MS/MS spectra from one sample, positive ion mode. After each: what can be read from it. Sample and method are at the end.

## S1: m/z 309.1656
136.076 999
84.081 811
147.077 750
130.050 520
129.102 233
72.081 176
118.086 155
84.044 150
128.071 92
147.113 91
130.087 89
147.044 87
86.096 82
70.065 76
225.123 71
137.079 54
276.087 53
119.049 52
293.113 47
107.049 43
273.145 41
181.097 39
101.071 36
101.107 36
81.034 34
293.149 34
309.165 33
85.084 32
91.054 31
Likely fructosyl-lysine, NC(CCCCNCC(=O)C(O)C(O)C(O)CO)C(=O)O (C12H24N2O7, [M+H]+). A better scan would help confirm this. (p = 0.76). Retention time: 19 s.
Structure candidates for C12H24N2O7 [M+H]+, most likely first: fructosyl-lysine, NC(CCCCNCC(=O)C(O)C(O)C(O)CO)C(=O)O (0.76) | not listed (0.24)
Peak assignments: 309.165 = C12H25N2O7+ precursor | 273.145 = C12H21N2O5+ (loss of 2 H2O) | 225.123 = C11H17N2O3+ (loss of CH8O4) | 147.113 = C6H15N2O2+ (piece *NCCCCC(N)C(=O)O) | 147.077 = C5H11N2O3+ | 147.044 = C9H7O2+ | 136.076 = C8H10NO+ | 130.087 = C6H12NO2+ (piece *CCCCC(N)C(=O)O) | 130.050 = C5H8NO3+ | 129.102 = C6H13N2O+ | 128.071 = C6H10NO2+ | 119.049 = C8H7O+ | 118.086 = C5H12NO2+ (piece *CCCC(N)C(=O)O) | 107.049 = C7H7O+ | 86.096 = C5H12N+ | 84.081 = C5H10N+ | 84.044 = C4H6NO+ | 72.081 = C4H10N+ | 70.065 = C4H8N+

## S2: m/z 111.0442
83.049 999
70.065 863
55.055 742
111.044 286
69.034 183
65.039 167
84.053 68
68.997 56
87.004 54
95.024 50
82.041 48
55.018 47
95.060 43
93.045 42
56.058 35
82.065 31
Precursor loses CO to 83.049, C2H2O to 69.034, CH2O2 to 65.039. Small ions: 83.049 C5H7O+, 69.034 C4H5O+, 65.039 C5H5+, 55.055 C4H7+. Retention time: 16 s.

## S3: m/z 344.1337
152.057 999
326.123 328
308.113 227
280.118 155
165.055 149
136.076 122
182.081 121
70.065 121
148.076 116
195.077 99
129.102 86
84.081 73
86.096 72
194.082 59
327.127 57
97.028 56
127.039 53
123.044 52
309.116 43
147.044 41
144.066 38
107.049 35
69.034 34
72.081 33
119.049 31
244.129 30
Ion formula probably C15H22NO8+. (p = 0.81). Retention time: 20 s.
Peak assignments: 326.123 = C15H20NO7+ (loss of H2O) | 308.113 = C15H18NO6+ (loss of 2 H2O) | 280.118 = C14H18NO5+ (loss of CH2O2 + H2O) | 194.082 = C10H12NO3+ | 182.081 = C9H12NO3+ | 165.055 = C9H9O3+ | 148.076 = C9H10NO+ | 147.044 = C9H7O2+ | 136.076 = C8H10NO+ | 127.039 = C6H7O3+ | 123.044 = C7H7O2+ | 97.028 = C5H5O2+ | 86.096 = C5H12N+ | 84.081 = C5H10N+ | 70.065 = C4H8N+

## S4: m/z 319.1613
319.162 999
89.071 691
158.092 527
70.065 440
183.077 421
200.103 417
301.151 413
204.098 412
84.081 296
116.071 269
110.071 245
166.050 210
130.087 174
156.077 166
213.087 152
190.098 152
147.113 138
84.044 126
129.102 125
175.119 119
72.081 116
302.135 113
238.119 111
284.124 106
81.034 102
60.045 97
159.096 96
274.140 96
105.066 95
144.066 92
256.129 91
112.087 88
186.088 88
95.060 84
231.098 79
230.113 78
[M+H]+ of C12H22N4O6; a weak lead is Ala-Gln-Thr, CC(N)C(=O)NC(CCC(N)=O)C(=O)NC(C(=O)O)C(C)O or something close to it. (p = 0.51). Retention time: 16 s.
Structure candidates for C12H22N4O6 [M+H]+, most likely first: Ala-Gln-Thr, CC(N)C(=O)NC(CCC(N)=O)C(=O)NC(C(=O)O)C(C)O (0.35) | not listed (0.65)
Peak assignments: 319.162 = C12H23N4O6+ precursor | 302.135 = C12H20N3O6+ (loss of NH3) | 301.151 = C12H21N4O5+ (loss of H2O) | 284.124 = C12H18N3O5+ (loss of H2O + NH3) | 274.140 = C11H20N3O5+ (loss of CH3NO) | 256.129 = C11H18N3O4+ (loss of CH5NO2) | 238.119 = C11H16N3O3+ (loss of CH7NO3) | 231.098 = C9H15N2O5+ (loss of C3H8N2O) | 230.113 = C9H16N3O4+ (loss of C3H7NO2) | 213.087 = C9H13N2O4+ | 204.098 = C7H14N3O4+ | 200.103 = C8H14N3O3+ | 190.098 = C10H12N3O+ | 186.088 = C7H12N3O3+ | 183.077 = C8H11N2O3+ | 175.119 = C6H15N4O2+ | 166.050 = C8H8NO3+ | 158.092 = C6H12N3O2+ | 156.077 = C6H10N3O2+ | 147.113 = C6H15N2O2+ | 144.066 = C6H10NO3+ | 130.087 = C6H12NO2+ | 129.102 = C6H13N2O+ | 116.071 = C5H10NO2+ | 112.087 = C5H10N3+ | 110.071 = C5H8N3+ | 105.066 = C3H9N2O2+ | 95.060 = C5H7N2+ | 89.071 = C3H9N2O+ | 84.081 = C5H10N+ | 84.044 = C4H6NO+ | 81.034 = C5H5O+ | 72.081 = C4H10N+ | 70.065 = C4H8N+ | 60.045 = C2H6NO+

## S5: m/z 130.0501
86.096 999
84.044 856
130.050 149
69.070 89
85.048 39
Ion formula C5H8NO3+; adduct and structure open. A better scan would help confirm this. Retention time: 19 s.

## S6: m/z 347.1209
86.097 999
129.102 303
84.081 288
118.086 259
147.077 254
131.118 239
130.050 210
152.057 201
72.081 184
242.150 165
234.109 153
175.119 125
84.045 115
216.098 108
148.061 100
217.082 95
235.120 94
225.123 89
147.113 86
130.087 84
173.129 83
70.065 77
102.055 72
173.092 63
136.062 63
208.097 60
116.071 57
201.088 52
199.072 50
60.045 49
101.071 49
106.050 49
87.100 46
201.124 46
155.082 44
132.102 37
Small ions: 173.129 C8H17N2O2+, 173.092 C7H13N2O3+, 148.061 C5H10NO4+, 147.113 C6H15N2O2+, 147.077 C5H11N2O3+, 136.062 C5H6N5+, 131.118 C6H15N2O+, 130.087 C6H12NO2+, 130.050 C5H8NO3+, 129.102 C6H13N2O+, 118.086 C5H12NO2+, 116.071 C5H10NO2+, 102.055 C4H8NO2+, 86.097 C5H12N+, 84.081 C5H10N+, 84.045 C4H6NO+, 72.081 C4H10N+, 70.065 C4H8N+. Tentative formulas, best first: C13H23N4O3S2+, score 0.08. Retention time: 16 s.

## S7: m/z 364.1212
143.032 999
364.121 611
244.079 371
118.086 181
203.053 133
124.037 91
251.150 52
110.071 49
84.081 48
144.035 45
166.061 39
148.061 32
Ion formula probably C12H23NNaO10+. (p = 0.69). Retention time: 15 s.
Peak assignments: 364.121 = C12H23NNaO10+ precursor | 244.079 = C8H15NNaO6+ | 203.053 = C6H12NaO6+ | 143.032 = C4H8NaO4+ | 124.037 = C4H7NNaO2+ | 118.086 = C5H12NO2+ | 84.081 = C5H10N+

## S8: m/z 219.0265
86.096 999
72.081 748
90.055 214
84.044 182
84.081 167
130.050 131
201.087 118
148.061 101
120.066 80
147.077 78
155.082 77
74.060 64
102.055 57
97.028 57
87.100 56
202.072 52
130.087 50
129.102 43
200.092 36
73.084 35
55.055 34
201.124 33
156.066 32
Small ions: 130.050 C5H8NO3+, 102.055 C4H8NO2+, 97.028 C5H5O2+, 90.055 C3H8NO2+, 84.044 C4H6NO+, 74.060 C3H8NO+. Retention time: 15 s.

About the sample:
Organism: Lactobacillus reuteri
Mass spectrometer: Q Exactive
Study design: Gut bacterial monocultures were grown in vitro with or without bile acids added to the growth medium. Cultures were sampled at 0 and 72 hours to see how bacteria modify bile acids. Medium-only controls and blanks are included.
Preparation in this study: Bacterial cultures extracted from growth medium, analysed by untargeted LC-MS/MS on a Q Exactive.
Sample: treatment: no bile acids (control); strain: G000016825 | Limosilactobacillus reuteri CF48-3A; material: bacterial culture; time: 0 h
Title: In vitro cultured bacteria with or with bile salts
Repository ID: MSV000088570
